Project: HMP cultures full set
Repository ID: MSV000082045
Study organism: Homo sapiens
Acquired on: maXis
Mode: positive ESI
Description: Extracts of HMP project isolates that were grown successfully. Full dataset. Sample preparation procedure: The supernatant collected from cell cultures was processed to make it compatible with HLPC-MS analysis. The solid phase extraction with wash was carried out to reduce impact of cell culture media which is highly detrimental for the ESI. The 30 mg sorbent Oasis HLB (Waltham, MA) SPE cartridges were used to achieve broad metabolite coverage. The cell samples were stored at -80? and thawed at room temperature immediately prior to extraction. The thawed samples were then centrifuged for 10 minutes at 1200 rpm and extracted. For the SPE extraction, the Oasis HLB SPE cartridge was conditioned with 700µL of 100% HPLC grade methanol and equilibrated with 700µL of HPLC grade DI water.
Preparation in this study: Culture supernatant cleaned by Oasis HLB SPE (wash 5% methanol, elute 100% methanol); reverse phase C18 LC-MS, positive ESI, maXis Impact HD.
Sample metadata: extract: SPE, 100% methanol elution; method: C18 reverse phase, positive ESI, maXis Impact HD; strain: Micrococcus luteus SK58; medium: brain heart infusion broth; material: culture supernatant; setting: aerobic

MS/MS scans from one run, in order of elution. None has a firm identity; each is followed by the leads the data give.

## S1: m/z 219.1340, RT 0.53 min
84.042   11,
85.083   5,
86.097   46 [C5H12N+],
87.101   6,
107.050   16 [C7H7O+],
127.084   7,
130.047   10,
130.068   9,
132.045   6,
132.103   100 [C6H14NO2+],
133.099   7,
136.079   7,
157.074   6,
158.063   5,
169.135   11,
171.076   9 [C7H11N2O3+],
173.128   60 [C8H17N2O2+],
175.090   10,
197.128   7,
201.127   22,
202.129   10,
219.135   61 [precursor]
ID: Tentatively Serylleucine, CC(C)CC(NC(=O)C(N)CO)C(=O)O or a related isomer (C9H18N2O4, [M+H]+).
Structure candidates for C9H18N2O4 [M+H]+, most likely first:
- Serylleucine, CC(C)CC(NC(=O)C(N)CO)C(=O)O, p=55%
- Ser-Ile, CCC(C)C(NC(=O)C(N)CO)C(=O)O, p=7%
- not listed, p=38%

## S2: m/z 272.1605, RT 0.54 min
84.044   8 [C4H6NO+],
84.080   7 [C5H10N+],
86.098   11,
112.088   5 [C5H10N3+],
116.071   20 [C5H10NO2+],
127.086   100 [C6H11N2O+],
128.078   10,
129.103   13 [C6H13N2O+],
130.055   5,
155.082   65 [C7H11N2O2+],
156.082   7,
157.134   9 [C8H17N2O+],
158.069   7,
159.077   7 [C6H11N2O3+],
173.090   21,
174.092   6,
215.139   57 [C10H19N2O3+],
216.138   8,
231.071   7,
242.120   5,
254.148   6,
272.161   40 [precursor]
ID: Tentatively Gly-Pro-Val, CC(C)C(NC(=O)C1CCCN1C(=O)CN)C(=O)O or a related isomer (C12H21N3O4, [M+H]+).
Structure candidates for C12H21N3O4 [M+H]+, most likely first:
- Gly-Pro-Val, CC(C)C(NC(=O)C1CCCN1C(=O)CN)C(=O)O, p=61%
- not listed, p=39%

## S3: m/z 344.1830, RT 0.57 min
84.044   7 [C4H6NO+],
86.097   39 [C5H12N+],
102.054   14,
110.072   5 [C5H8N3+],
116.071   98 [C5H10NO2+],
127.086   10 [C6H11N2O+],
155.082   22 [C7H11N2O2+],
157.102   5 [C12H13+],
185.165   35 [C10H21N2O+],
187.108   100 [C8H15N2O3+],
188.114   13,
201.125   56 [C9H17N2O3+],
202.126   5,
213.161   14 [C11H21N2O2+],
227.104   23 [C10H15N2O4+],
228.107   6,
229.118   38 [C10H17N2O4+],
230.110   15,
233.113   9 [C9H17N2O5+],
244.131   63,
245.115   12,
245.137   9
ID: Ion formula probably C15H26N3O6+.

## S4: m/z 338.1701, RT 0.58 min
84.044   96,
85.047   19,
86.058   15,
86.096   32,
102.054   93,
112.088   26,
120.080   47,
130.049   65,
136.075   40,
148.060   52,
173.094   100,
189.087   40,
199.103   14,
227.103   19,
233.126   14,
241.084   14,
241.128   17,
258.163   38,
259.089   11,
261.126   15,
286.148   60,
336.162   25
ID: By mass alone: 102.054 C4H8NO2+, 86.096 C5H12N+, 84.044 C4H6NO+. No formula scored well. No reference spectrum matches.

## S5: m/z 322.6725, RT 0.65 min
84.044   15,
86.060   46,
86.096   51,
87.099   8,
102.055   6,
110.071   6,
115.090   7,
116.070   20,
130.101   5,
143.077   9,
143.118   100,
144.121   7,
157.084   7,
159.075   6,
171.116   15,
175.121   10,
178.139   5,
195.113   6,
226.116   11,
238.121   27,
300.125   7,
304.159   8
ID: By mass alone: 116.070 C5H10NO2+, 102.055 C4H8NO2+, 86.096 C5H12N+, 86.060 C4H8NO+, 84.044 C4H6NO+. No formula scored well. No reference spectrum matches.

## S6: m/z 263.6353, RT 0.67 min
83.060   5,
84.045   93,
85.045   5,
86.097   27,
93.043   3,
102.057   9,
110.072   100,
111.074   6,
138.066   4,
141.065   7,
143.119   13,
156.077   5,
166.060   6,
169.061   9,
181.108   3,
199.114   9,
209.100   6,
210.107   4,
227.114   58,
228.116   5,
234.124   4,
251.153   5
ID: No formula scored well. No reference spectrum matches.

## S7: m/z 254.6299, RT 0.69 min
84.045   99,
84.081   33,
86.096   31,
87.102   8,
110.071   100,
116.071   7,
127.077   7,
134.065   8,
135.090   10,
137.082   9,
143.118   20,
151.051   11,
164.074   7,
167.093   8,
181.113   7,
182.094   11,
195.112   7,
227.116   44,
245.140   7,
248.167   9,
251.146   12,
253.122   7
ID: No formula scored well. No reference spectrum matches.

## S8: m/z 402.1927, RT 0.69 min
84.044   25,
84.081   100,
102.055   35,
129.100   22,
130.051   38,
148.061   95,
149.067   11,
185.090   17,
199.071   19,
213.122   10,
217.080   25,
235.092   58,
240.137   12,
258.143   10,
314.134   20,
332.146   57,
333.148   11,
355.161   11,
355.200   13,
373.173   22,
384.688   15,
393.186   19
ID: By mass alone: 130.051 C5H8NO3+, 102.055 C4H8NO2+, 84.081 C5H10N+. No formula scored well. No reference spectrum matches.

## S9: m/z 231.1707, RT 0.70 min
84.083   2,
85.041   2,
86.096   100 [C5H12N+],
87.101   7,
110.073   5,
116.067   3,
129.104   3,
144.056   2,
144.082   2,
166.057   2,
167.078   3,
169.098   2,
182.099   2,
185.033   3,
185.086   3,
185.170   4,
186.060   3,
197.068   3,
208.086   3,
212.108   2,
213.116   3,
231.171   18 [precursor]
ID: Likely ValylIsoleucine, CCC(C)C(NC(=O)C(N)C(C)C)C(=O)O or a close isomer (C11H22N2O3, [M+H]+). Class: Carboxylic acids and derivatives. A better scan would help confirm this.

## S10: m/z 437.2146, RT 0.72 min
83.059   4,
84.080   3 [C5H10N+],
86.096   8 [C5H12N+],
110.072   49,
120.082   3 [C8H10N+],
127.086   3 [C6H11N2O+],
129.103   3 [C6H13N2O+],
136.057   2,
141.065   4 [C6H9N2O2+],
143.120   3,
147.081   3 [C10H11O+],
154.088   4,
156.078   41,
157.083   5,
203.104   3,
237.091   3,
237.814   3,
244.129   3 [C10H18N3O4+],
269.162   3 [C12H21N4O3+],
391.221   4,
419.196   5,
437.216   100 [precursor]
ID: Likely formula C19H30N6O7 ([M+H-H2O]+, ion C19H29N6O6+). A better scan would help confirm this.
Structure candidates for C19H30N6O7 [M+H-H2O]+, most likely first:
- CCC(C)C(NC(=O)CNC(=O)C(N)CCC(=O)O)C(=O)NC(Cc1cnc[nH]1)C(=O)O (in silico), p=11%
- not listed, p=89%

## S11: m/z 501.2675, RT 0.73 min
127.085   14,
130.050   16 [C5H8NO3+],
143.083   15 [C6H11N2O2+],
147.075   25,
153.065   11 [C7H9N2O2+],
155.081   18 [C7H11N2O2+],
171.076   16 [C7H11N2O3+],
173.092   12 [C7H13N2O3+],
185.093   12 [C8H13N2O3+],
187.109   100 [C8H15N2O3+],
188.105   17,
198.088   42 [C8H12N3O3+],
216.097   25 [C8H14N3O4+],
244.129   68 [C10H18N3O4+],
297.155   32,
301.151   50 [C12H21N4O5+],
302.158   14 [C9H24N3O8+],
315.168   23,
355.194   16 [C11H27N6O7+],
499.257   13,
499.290   22,
501.271   40 [precursor]
ID: Likely formula C21H36N6O8 ([M+H]+, ion C21H37N6O8+).

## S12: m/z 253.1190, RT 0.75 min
84.045   6 [C4H6NO+],
84.083   4,
87.102   4,
103.055   5 [C8H7+],
107.051   6,
110.070   3,
120.081   100 [C8H10N+],
121.077   6 [C7H9N2+],
130.050   13 [C5H8NO3+],
131.057   3,
148.097   3,
157.107   3,
166.086   91 [C9H12NO2+],
167.093   12 [C9H13NO2+•],
199.070   5,
207.111   16,
226.081   3,
233.130   5,
234.137   5,
235.109   5 [C12H15N2O3+],
249.098   3,
253.118   11 [precursor]
ID: Tentatively Ser-phe, NC(CO)C(=O)NC(Cc1ccccc1)C(=O)O or a related isomer (C12H16N2O4, [M+H]+).
Structure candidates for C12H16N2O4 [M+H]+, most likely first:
- Ser-phe, NC(CO)C(=O)NC(Cc1ccccc1)C(=O)O, p=63%
- not listed, p=37%

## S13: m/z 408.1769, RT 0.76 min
86.095   3,
91.056   2,
91.066   2,
119.051   4 [C8H7O+],
129.102   2,
136.075   33 [C8H10NO+],
137.082   5,
157.057   2,
197.133   2,
221.083   2,
233.132   14 [C18H17+],
234.131   4,
235.138   3,
244.129   2,
245.113   100 [C10H17N2O5+],
246.122   9,
247.118   5,
261.124   10 [C14H17N2O3+],
262.127   2,
364.172   2,
390.191   4,
408.178   31 [precursor]
ID: Likely Tyr-Pro-Glu, NC(Cc1ccc(O)cc1)C(=O)N1CCCC1C(=O)NC(CCC(=O)O)C(=O)O or a close isomer (C19H25N3O7, [M+H]+).
Structure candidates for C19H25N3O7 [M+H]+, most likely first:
- Tyr-Pro-Glu, NC(Cc1ccc(O)cc1)C(=O)N1CCCC1C(=O)NC(CCC(=O)O)C(=O)O, p=74%
- not listed, p=26%

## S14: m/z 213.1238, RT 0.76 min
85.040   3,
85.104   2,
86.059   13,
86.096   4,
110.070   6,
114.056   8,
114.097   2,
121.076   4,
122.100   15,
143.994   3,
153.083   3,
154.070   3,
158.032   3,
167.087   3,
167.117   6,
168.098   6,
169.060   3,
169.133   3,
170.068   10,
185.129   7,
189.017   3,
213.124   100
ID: Ion formula probably C10H17N2O3+.

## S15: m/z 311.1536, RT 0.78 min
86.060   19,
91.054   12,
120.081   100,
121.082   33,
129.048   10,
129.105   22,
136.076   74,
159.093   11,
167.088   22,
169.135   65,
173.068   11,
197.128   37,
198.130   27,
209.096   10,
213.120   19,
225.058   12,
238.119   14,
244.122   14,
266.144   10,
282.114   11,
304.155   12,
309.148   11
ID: By mass alone: 169.135 C9H17N2O+, 120.081 C8H10N+, 91.054 C7H7+, 86.060 C4H8NO+. No formula scored well. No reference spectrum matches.

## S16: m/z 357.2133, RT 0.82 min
84.045   5 [C4H6NO+],
86.096   100 [C5H12N+],
87.099   4,
101.073   5,
116.070   15 [C5H10NO2+],
129.066   2,
131.118   31 [C6H15N2O+],
152.109   4,
166.086   6 [C9H12NO2+],
181.098   2,
197.129   3,
208.099   5,
209.092   4,
214.156   10 [C10H20N3O2+],
225.124   16 [C11H17N2O3+],
226.119   18 [C10H16N3O3+],
227.104   15 [C10H15N2O4+],
242.150   89 [C11H20N3O3+],
243.151   10 [C15H19N2O+],
244.130   7 [C10H18N3O4+],
340.186   2,
357.214   8 [precursor]
ID: Likely formula C16H28N4O5 ([M+H]+, ion C16H29N4O5+). A better scan would help confirm this.
Structure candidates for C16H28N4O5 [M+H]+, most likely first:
- Leu-Gln-Pro, CC(C)CC(N)C(=O)NC(CCC(N)=O)C(=O)N1CCCC1C(=O)O, p=14%
- Ile-Gln-Pro, CCC(C)C(N)C(=O)NC(CCC(N)=O)C(=O)N1CCCC1C(=O)O, p=8%
- Gln-Leu-Pro, CC(C)CC(NC(=O)C(N)CCC(N)=O)C(=O)N1CCCC1C(=O)O, p=6%
- Gln-Ile-Pro, CCC(C)C(NC(=O)C(N)CCC(N)=O)C(=O)N1CCCC1C(=O)O, p=4%
- not listed, p=68%

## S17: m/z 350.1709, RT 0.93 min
84.083   6,
86.099   9,
110.071   61 [C5H8N3+],
116.071   100 [C5H10NO2+],
119.050   7 [C8H7O+],
130.051   7 [C5H8NO3+],
136.077   79 [C8H10NO+],
137.079   9,
147.074   7,
157.099   14 [C7H13N2O2+],
172.074   4,
205.099   34 [C11H13N2O2+],
206.096   6 [C15H12N+],
207.114   54 [C11H15N2O2+],
227.100   7,
235.110   20,
244.132   10 [C15H18NO2+],
247.113   8,
253.099   6 [C15H13N2O2+],
279.138   8,
322.119   5,
340.127   7
ID: Likely formula C17H23N3O5 ([M+H]+, ion C17H24N3O5+). Class: Carboxylic acids and derivatives.
Structure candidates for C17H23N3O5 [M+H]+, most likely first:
- Tyr-Ala-Pro, CC(NC(=O)C(N)Cc1ccc(O)cc1)C(=O)N1CCCC1C(=O)O, p=20%
- Ala-Tyr-Pro, CC(N)C(=O)NC(Cc1ccc(O)cc1)C(=O)N1CCCC1C(=O)O, p=18%
- Ser-Phe-Pro, NC(CO)C(=O)NC(Cc1ccccc1)C(=O)N1CCCC1C(=O)O, p=5%
- CNCC(=O)NC(Cc1ccc(O)cc1)C(=O)N1CCCC1C(=O)O (in silico), p=3%
- not listed, p=54%

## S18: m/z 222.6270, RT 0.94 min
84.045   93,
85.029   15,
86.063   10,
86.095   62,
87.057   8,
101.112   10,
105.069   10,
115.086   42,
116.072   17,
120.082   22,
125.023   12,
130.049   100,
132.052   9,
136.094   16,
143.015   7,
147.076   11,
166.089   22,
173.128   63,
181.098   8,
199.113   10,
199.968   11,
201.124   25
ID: No formula scored well. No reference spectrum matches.

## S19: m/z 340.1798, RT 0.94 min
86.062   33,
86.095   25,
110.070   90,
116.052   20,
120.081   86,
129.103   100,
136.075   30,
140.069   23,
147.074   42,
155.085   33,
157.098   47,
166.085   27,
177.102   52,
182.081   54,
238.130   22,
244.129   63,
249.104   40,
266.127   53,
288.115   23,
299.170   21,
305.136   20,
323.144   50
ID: By mass alone: 129.103 C6H13N2O+, 120.081 C8H10N+, 86.095 C5H12N+. No formula scored well. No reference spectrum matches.

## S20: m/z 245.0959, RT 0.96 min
84.043   2,
84.080   6,
86.061   10 [C4H8NO+],
93.071   3,
99.093   3,
119.049   3,
120.080   4,
121.088   3,
130.053   3,
140.934   3,
141.066   24 [C6H9N2O2+],
142.043   2,
143.116   3,
144.082   4,
147.078   4 [C5H11N2O3+],
148.074   2,
169.087   4,
179.086   5 [C6H15N2O2S+],
180.072   3,
197.093   100 [C9H13N2O3+],
198.093   16,
245.093   9 [precursor]
ID: Tentatively CSCCC1NC(=O)C2CC(O)CN2C1=O or a related isomer (C10H16N2O3S, [M+H]+). Class: Carboxylic acids and derivatives.
Structure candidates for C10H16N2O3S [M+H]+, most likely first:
- CSCCC1NC(=O)C2CC(O)CN2C1=O, p=57%
- not listed, p=43%

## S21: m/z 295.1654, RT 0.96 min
84.034   4,
85.050   6,
86.097   100 [C5H12N+],
87.099   9,
101.078   5,
102.053   8,
116.081   4,
120.080   16 [C8H10N+],
121.089   4,
123.040   4,
130.045   6,
136.075   13 [C8H10NO+],
147.079   6,
155.117   4 [C8H15N2O+],
167.088   5,
182.078   5,
214.012   4,
219.157   5,
225.058   5,
252.057   4,
277.122   8,
295.165   12 [precursor]
ID: Likely formula C15H22N2O4 ([M+H]+, ion C15H23N2O4+). Class: Carboxylic acids and derivatives.
Structure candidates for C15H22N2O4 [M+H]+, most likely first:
- H-Leu-Tyr-OH, CC(C)CC(N)C(=O)NC(Cc1ccc(O)cc1)C(=O)O, p=19%
- Ile-Tyr, CCC(C)C(N)C(=O)NC(Cc1ccc(O)cc1)C(=O)O, p=8%
- not listed, p=73%

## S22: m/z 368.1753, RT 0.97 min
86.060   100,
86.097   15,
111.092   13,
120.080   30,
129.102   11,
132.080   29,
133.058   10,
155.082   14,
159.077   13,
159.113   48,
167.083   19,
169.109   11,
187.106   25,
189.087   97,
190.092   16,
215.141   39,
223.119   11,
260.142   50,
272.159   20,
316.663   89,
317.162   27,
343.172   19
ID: By mass alone: 111.092 C6H11N2+, 86.097 C5H12N+, 86.060 C4H8NO+. No formula scored well. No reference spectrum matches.
